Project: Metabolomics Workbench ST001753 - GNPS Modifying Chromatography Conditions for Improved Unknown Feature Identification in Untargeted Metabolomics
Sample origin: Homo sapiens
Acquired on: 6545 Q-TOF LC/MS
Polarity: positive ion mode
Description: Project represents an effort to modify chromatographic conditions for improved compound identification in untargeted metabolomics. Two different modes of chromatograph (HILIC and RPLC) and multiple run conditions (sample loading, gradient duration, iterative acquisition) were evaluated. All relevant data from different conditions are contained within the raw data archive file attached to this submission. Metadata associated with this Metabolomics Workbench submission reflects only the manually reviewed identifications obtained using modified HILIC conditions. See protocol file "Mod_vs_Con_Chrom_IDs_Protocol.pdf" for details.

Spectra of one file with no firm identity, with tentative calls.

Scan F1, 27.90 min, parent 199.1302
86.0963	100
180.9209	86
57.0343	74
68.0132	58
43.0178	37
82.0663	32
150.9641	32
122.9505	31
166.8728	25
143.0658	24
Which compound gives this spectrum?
No confident match or formula.

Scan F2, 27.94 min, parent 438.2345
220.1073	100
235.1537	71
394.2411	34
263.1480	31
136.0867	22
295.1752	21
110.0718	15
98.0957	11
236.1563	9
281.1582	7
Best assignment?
Mass differences fit C8H13NO5 to 235.1537. Small ions: 136.0867 C7H10N3+, 98.0957 C6H12N+.

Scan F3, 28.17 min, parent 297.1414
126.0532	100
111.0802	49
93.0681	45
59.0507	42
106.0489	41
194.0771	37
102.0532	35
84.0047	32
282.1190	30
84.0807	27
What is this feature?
Small ions: 111.0802 C7H11O+, 106.0489 C3H8NO3+, 84.0807 C5H10N+.
